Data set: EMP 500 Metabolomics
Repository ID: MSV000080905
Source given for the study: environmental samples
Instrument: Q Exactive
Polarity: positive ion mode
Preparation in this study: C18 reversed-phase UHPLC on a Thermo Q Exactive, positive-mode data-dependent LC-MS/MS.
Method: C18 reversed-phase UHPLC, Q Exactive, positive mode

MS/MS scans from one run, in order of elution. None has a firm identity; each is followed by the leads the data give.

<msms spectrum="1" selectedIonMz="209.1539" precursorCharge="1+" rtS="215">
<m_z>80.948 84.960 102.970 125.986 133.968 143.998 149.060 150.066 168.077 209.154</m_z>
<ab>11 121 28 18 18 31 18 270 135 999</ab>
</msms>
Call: Composition C13H21O2+; not identified further. This scan alone may not settle the call.

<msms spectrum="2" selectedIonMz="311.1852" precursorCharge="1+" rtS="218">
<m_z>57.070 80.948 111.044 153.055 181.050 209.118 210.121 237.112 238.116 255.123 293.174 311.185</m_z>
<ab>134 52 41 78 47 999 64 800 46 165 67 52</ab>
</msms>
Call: Likely formula C17H26O5 ([M+H]+, ion C17H27O5+).
Fragment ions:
- m/z 57.070 C4H9+
- m/z 111.044 C6H7O2+
- m/z 153.055 C8H9O3+ loss of C9H18O2
- m/z 181.050 C9H9O4+ loss of C8H18O
- m/z 209.118 C12H17O3+ loss of C5H10O2
- m/z 237.112 C13H17O4+ loss of C4H10O
- m/z 255.123 C13H19O5+ loss of C4H8
- m/z 293.174 C17H25O4+ loss of H2O
- m/z 311.185 C17H27O5+ (precursor)

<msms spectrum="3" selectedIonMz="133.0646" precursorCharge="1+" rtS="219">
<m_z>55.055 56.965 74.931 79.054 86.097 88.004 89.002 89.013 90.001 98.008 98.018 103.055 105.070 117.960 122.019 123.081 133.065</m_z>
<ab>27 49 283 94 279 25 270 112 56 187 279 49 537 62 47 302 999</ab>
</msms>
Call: Losses from the precursor: CO to 105.070. By mass alone: 105.070 C8H9+, 103.055 C8H7+, 86.097 C5H12N+, 79.054 C6H7+.

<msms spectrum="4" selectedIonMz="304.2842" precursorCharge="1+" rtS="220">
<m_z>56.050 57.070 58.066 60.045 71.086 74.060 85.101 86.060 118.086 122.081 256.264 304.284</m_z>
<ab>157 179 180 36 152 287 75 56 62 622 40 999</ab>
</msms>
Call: [M+H]+ of C17H37NO3; a weak lead is N,N-bis(2-hydroxyethyl)tridecan-1-amine oxide, CCCCCCCCCCCCC[N+]([O-])(CCO)CCO or something close to it.
Possible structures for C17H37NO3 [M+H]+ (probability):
- N,N-bis(2-hydroxyethyl)tridecan-1-amine oxide, CCCCCCCCCCCCC[N+]([O-])(CCO)CCO, p=0.52
- CCCCCCCCCCCC(C)[N+]([O-])(CCO)CCO (in silico), p=0.03
- not listed, p=0.45
Fragment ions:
- m/z 56.050 C3H6N+
- m/z 57.070 C4H9+
- m/z 58.066 C3H8N+
- m/z 60.045 C2H6NO+
- m/z 71.086 C5H11+
- m/z 74.060 C3H8NO+
- m/z 85.101 C6H13+
- m/z 86.060 C4H8NO+
- m/z 118.086 C5H12NO2+ loss of C12H26O
- m/z 122.081 C4H12NO3+ loss of C13H26
- m/z 256.264 C16H34NO+ loss of CH4O2
- m/z 304.284 C17H38NO3+ (precursor)

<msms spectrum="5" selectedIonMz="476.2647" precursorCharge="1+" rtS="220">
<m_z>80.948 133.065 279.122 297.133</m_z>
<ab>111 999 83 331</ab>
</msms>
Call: Ion formula probably C26H38NO7+.
Fragment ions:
- m/z 133.065 C9H9O+
- m/z 279.122 C15H19O5+ loss of C11H19NO2
- m/z 297.133 C15H21O6+ loss of C11H17NO

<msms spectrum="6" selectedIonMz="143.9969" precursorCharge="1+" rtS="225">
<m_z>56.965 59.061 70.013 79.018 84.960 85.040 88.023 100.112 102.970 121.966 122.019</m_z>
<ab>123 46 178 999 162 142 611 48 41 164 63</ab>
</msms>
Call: By mass alone: 79.018 C5H3O+.

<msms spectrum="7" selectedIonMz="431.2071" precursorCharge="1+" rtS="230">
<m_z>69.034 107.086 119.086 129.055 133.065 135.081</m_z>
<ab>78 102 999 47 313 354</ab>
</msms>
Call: Ion formula probably C24H31O7+.
Fragment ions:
- m/z 69.034 C4H5O+
- m/z 107.086 C8H11+
- m/z 119.086 C9H11+
- m/z 129.055 C6H9O3+
- m/z 133.065 C9H9O+
- m/z 135.081 C9H11O+

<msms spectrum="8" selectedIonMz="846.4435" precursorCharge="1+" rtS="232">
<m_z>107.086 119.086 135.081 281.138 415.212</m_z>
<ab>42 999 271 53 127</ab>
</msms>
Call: Ion formula probably C48H64NO12+. Another ion of the same compound would help confirm this.
Fragment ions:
- m/z 107.086 C8H11+
- m/z 119.086 C9H11+
- m/z 135.081 C9H11O+
- m/z 281.138 C15H21O5+
- m/z 415.212 C24H31O6+

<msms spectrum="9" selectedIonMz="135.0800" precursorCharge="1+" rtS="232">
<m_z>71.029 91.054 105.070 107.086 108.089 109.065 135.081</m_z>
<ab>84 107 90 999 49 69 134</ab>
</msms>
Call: Likely formula C9H10O ([M+H]+, ion C9H11O+). Likely class: Benzene and substituted derivatives.
Possible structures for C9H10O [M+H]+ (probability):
- 3,4-Dimethylbenzaldehyde, Cc1ccc(C=O)cc1C, p=0.15
- 2,4-Dimethylbenzaldehyde, Cc1ccc(C=O)c(C)c1, p=0.07
- 3,5-Dimethylbenzaldehyde, Cc1cc(C)cc(C=O)c1, p=0.04
- not listed, p=0.74
Fragment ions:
- m/z 91.054 C7H7+ loss of C2H4O
- m/z 105.070 C8H9+ loss of CH2O
- m/z 107.086 C8H11+ loss of CO
- m/z 109.065 C7H9O+ loss of C2H2
- m/z 135.081 C9H11O+ (precursor)

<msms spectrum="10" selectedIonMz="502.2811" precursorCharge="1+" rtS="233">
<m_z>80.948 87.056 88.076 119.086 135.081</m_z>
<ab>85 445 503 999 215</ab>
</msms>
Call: By mass alone: 135.081 C9H11O+, 119.086 C9H11+, 88.076 C4H10NO+, 87.056 C3H7N2O+.

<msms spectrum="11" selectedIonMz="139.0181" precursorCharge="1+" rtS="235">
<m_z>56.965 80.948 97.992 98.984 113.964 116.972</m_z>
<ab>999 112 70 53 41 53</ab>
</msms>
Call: Reads as inorganic or metal-containing ion.

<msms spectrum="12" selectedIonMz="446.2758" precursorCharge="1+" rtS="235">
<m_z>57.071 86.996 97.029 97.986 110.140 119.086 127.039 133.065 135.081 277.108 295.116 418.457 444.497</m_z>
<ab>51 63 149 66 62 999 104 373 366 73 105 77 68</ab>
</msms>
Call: Ion formula probably C22H40NO8+. Another ion of the same compound would help confirm this.
Fragment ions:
- m/z 97.029 C5H5O2+
- m/z 119.086 C9H11+
- m/z 127.039 C6H7O3+
- m/z 133.065 C9H9O+
- m/z 135.081 C9H11O+

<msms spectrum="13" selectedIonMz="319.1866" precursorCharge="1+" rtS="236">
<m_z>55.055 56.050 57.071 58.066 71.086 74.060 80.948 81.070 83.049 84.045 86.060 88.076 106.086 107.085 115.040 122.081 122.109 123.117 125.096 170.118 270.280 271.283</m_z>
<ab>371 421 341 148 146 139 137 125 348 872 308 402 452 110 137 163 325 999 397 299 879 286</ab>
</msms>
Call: Likely formula C14H23NO6 ([M+NH4]+, ion C14H27N2O6+). Another ion of the same compound would help confirm this.
Fragment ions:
- m/z 55.055 C4H7+
- m/z 56.050 C3H6N+
- m/z 57.071 C4H9+
- m/z 58.066 C3H8N+
- m/z 71.086 C5H11+
- m/z 74.060 C3H8NO+
- m/z 81.070 C6H9+
- m/z 83.049 C5H7O+
- m/z 84.045 C4H6NO+
- m/z 86.060 C4H8NO+
- m/z 88.076 C4H10NO+
- m/z 106.086 C4H12NO2+
- m/z 107.085 C8H11+
- m/z 115.040 C5H7O3+
- m/z 122.081 C4H12NO3+ loss of C10H15NO3
- m/z 123.117 C9H15+ loss of C5H12N2O6
- m/z 125.096 C8H13O+ loss of C6H14N2O5
- m/z 170.118 C9H16NO2+ loss of C5H11NO4

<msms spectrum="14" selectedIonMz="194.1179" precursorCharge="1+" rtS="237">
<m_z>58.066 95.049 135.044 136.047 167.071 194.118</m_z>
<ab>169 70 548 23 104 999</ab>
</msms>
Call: Likely formula C11H16NO2 ([M]+, ion C11H16NO2+).
Possible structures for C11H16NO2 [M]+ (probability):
- (4-carboxyphenyl)methyl-trimethylazanium, C[N+](C)(C)Cc1ccc(C(=O)O)cc1, p=0.57
- (3-carboxyphenyl)methyl-trimethylazanium, C[N+](C)(C)Cc1cccc(C(=O)O)c1, p=0.06
- not listed, p=0.37
Fragment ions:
- m/z 58.066 C3H8N+ loss of C8H8O2
- m/z 95.049 C6H7O+ loss of C5H9NO
- m/z 135.044 C8H7O2+ loss of C3H9N
- m/z 194.118 C11H16NO2+ (precursor)

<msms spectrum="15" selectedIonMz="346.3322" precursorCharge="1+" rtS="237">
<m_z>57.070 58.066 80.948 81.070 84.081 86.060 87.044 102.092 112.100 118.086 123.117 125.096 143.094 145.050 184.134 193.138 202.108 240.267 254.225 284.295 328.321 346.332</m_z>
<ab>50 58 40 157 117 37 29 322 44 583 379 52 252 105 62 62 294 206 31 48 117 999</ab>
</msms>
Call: Ion formula probably C20H44NO3+.
Possible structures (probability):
- Glycol stearate, CCCCCCCCCCCCCCCCCC(=O)OCCO as [M+NH4]+, p=0.30
- 3-(methylamino)nonadecane-1,4,6-triol, CCCCCCCCCCCCCC(O)CC(O)C(CCO)NC as [M+H]+, p=0.04
- 1-[bis(2-hydroxyethyl)amino]hexadecan-3-ol, CCCCCCCCCCCCCC(O)CCN(CCO)CCO as [M+H]+, p=0.03
- not listed, p=0.63
Fragment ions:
- m/z 57.070 C4H9+
- m/z 58.066 C3H8N+
- m/z 81.070 C6H9+
- m/z 84.081 C5H10N+
- m/z 86.060 C4H8NO+
- m/z 87.044 C4H7O2+
- m/z 102.092 C5H12NO+
- m/z 118.086 C5H12NO2+
- m/z 123.117 C9H15+
- m/z 125.096 C8H13O+
- m/z 240.267 C16H34N+ loss of C4H10O3
- m/z 284.295 C18H38NO+ loss of C2H6O2
- m/z 328.321 C20H42NO2+ loss of H2O
- m/z 346.332 C20H44NO3+ (precursor)

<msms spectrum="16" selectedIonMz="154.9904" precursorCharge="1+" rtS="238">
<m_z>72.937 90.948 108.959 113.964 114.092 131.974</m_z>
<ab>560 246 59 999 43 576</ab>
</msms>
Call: Reads as inorganic or metal-containing ion.

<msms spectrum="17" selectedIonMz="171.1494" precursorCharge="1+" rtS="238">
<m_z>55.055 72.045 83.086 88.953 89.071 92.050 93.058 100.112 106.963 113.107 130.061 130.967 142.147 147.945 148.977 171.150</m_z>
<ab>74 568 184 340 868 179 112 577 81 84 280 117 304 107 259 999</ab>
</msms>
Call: Likely formula C9H18N2O ([M+H]+, ion C9H19N2O+).
Possible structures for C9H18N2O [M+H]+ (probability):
- 3-Cyclohexyl-1,1-dimethylurea, CN(C)C(=O)NC1CCCCC1, p=0.32
- 1-Cyclohexyl-3-ethylurea, CCNC(=O)NC1CCCCC1, p=0.04
- not listed, p=0.64
Fragment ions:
- m/z 55.055 C4H7+ loss of C5H12N2O
- m/z 72.045 C3H6NO+ loss of C6H13N
- m/z 83.086 C6H11+ loss of C3H8N2O
- m/z 89.071 C3H9N2O+ loss of C6H10
- m/z 92.050 C6H6N+ loss of C3H13NO
- m/z 93.058 C6H7N+•
- m/z 100.112 C6H14N+ loss of C3H5NO
- m/z 113.107 C6H13N2+ loss of C3H6O
- m/z 171.150 C9H19N2O+ (precursor)

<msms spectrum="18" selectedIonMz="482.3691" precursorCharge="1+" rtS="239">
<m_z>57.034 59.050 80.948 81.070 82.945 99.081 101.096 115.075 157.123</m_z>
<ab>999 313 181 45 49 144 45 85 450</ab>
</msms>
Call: Likely formula C24H48O8 ([M+NH4]+, ion C24H52NO8+). Likely class: Organooxygen compounds.
Possible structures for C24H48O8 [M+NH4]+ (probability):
- C=CCOCC(C)OCC(C)OCC(C)OCC(C)OCC(C)OCC(C)OCC(C)O (in silico), p=0.22
- not listed, p=0.78
Fragment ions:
- m/z 57.034 C3H5O+
- m/z 59.050 C3H7O+
- m/z 81.070 C6H9+
- m/z 99.081 C6H11O+
- m/z 101.096 C6H13O+
- m/z 115.075 C6H11O2+
- m/z 157.123 C9H17O2+

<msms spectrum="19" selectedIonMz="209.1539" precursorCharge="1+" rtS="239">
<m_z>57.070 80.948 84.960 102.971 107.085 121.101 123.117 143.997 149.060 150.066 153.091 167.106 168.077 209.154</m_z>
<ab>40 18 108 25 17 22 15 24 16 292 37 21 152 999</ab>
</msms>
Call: Composition C13H21O2+; not identified further. This scan alone may not settle the call.

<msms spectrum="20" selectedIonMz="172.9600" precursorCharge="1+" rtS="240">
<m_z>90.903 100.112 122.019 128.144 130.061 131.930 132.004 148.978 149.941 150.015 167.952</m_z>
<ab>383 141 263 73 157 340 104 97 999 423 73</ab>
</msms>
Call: Reads as inorganic or metal-containing ion.

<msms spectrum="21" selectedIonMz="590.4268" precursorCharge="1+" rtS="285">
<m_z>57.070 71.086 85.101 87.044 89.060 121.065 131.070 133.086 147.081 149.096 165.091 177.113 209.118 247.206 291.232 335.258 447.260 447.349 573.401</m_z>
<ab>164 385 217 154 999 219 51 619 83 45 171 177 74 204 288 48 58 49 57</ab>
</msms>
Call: [M+NH4]+ of C31H56O9; a weak lead is CCCCCCCCCc1ccc(OCCOCCOCCOCCOCCOCCOCCOCCO)cc1 or something close to it. Likely class: Phenol ethers.
Possible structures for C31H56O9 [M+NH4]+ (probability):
- CCCCCCCCCc1ccc(OCCOCCOCCOCCOCCOCCOCCOCCO)cc1, p=0.30
- CCCCCCC(C)(C)c1ccc(OCCOCCOCCOCCOCCOCCOCCOCCO)cc1, p=0.20
- not listed, p=0.50
Fragment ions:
- m/z 57.070 C4H9+
- m/z 71.086 C5H11+
- m/z 85.101 C6H13+
- m/z 87.044 C4H7O2+
- m/z 121.065 C8H9O+
- m/z 131.070 C6H11O3+
- m/z 147.081 C10H11O+
- m/z 149.096 C10H13O+
- m/z 165.091 C10H13O2+
- m/z 209.118 C12H17O3+
- m/z 247.206 C17H27O+
- m/z 291.232 C19H31O2+
- m/z 447.260 C22H39O9+ loss of C9H21N
- m/z 447.349 C28H47O4+ loss of C3H13NO5
- m/z 573.401 C31H57O9+ loss of NH3

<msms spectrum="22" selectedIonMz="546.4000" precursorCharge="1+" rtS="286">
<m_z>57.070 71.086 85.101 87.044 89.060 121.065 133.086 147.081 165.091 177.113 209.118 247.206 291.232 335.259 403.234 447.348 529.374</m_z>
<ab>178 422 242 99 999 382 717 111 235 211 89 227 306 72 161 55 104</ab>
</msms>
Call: [M+NH4]+ of C29H52O8; a weak lead is CCCCCCCCCc1ccc(OCCOCCOCCOCCOCCOCCOCCO)cc1 or something close to it.
Possible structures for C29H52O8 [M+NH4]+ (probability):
- CCCCCCCCCc1ccc(OCCOCCOCCOCCOCCOCCOCCO)cc1, p=0.22
- CCCCCCC(C)(C)c1ccc(OCCOCCOCCOCCOCCOCCOCCO)cc1, p=0.18
- not listed, p=0.60
Fragment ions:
- m/z 57.070 C4H9+
- m/z 71.086 C5H11+
- m/z 85.101 C6H13+
- m/z 87.044 C4H7O2+
- m/z 121.065 C8H9O+
- m/z 147.081 C10H11O+
- m/z 165.091 C10H13O2+
- m/z 209.118 C12H17O3+
- m/z 247.206 C17H27O+
- m/z 291.232 C19H31O2+
- m/z 403.234 C20H35O8+ loss of C9H21N
- m/z 447.348 C28H47O4+ loss of CH9NO4
- m/z 529.374 C29H53O8+ loss of NH3
